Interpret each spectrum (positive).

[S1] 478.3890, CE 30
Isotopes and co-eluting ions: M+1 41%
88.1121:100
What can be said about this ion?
Tentative composition C29H52NO4+. Estimated probability 0.81. RT 11.2 min.
Annotated peaks: 88.1121 C5H14N+

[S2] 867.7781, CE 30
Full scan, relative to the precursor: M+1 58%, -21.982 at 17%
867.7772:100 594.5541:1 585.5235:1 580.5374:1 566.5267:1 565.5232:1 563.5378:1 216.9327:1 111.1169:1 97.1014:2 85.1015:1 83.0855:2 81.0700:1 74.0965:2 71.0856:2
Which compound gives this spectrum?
Tentative composition C55H104NaO5+. RT 11.3 min.
Annotated peaks: 71.0856 C5H11+; 81.0700 C6H9+; 83.0855 C6H11+; 85.1015 C6H13+; 97.1014 C7H13+; 111.1169 C8H15+; 563.5378 C35H72NaO3+; 585.5235 C39H69O3+; 867.7772 C55H104NaO5+ precursor

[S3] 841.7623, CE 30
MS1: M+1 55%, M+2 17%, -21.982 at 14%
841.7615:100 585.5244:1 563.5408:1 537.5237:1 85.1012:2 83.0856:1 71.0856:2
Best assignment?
Likely formula C53H102O5 ([M+Na]+, ion C53H102NaO5+). Estimated probability 0.88. RT 11.3 min.
Annotated peaks: 71.0856 C5H11+; 83.0856 C6H11+; 85.1012 C6H13+; 537.5237 C35H69O3+; 563.5408 C37H71O3+; 841.7615 C53H102NaO5+ precursor

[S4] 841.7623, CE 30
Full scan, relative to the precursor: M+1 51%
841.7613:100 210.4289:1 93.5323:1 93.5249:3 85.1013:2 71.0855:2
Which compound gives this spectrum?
Ion formula C53H102NaO5+; adduct and structure open. Another ion of the same compound would help confirm this. RT 11.3 min.

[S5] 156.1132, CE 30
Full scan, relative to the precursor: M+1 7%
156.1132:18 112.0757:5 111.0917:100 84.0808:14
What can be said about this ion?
Likely formula C7H13N3O ([M+H]+, ion C7H14N3O+). Likely class: Carboxylic acids and derivatives. Estimated probability 0.71. RT 11.4 min.
Annotated peaks: 84.0808 C5H10N+ (C2H4N2O lost); 111.0917 C6H11N2+ (CH3NO lost); 112.0757 C6H10NO+ (CH4N2 lost); 156.1132 C7H14N3O+ precursor

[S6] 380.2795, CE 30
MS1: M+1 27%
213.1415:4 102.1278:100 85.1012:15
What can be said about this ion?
Tentative composition C22H38NO4+. Estimated probability 0.74. RT 11.4 min.
Annotated peaks: 85.1012 C6H13+; 102.1278 C6H16N+

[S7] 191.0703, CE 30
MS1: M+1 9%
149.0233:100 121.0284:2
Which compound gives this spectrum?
Ion formula C11H11O3+; adduct and structure open. Estimated probability 0.99. RT 11.4 min.
Chance of each structure for C11H12O4 [M+H-H2O]+: 2-propoxycarbonylbenzoic acid, CCCOC(=O)c1ccccc1C(=O)O: 40%; something else: 60%
Annotated peaks: 149.0233 C8H5O3+ (C3H6 lost)

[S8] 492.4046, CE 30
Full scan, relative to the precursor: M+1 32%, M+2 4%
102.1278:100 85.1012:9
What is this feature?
Tentative composition C30H54NO4+. Estimated probability 0.69. RT 11.4 min.
Annotated peaks: 85.1012 C6H13+; 102.1278 C6H16N+

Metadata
Sample origin: Homo sapiens
Instrument: Thermo Q Exactive HF hybrid Orbitrap
Study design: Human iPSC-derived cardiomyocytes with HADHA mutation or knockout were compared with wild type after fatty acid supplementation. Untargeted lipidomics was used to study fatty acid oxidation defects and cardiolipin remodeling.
Treatment: fatty acid supplementation
Method: reversed phase C18, positive mode
Mass range: lowmz
Genotype: HADHA knockout
Time: 6 days
Material: iPSC-derived cardiomyocytes
Study: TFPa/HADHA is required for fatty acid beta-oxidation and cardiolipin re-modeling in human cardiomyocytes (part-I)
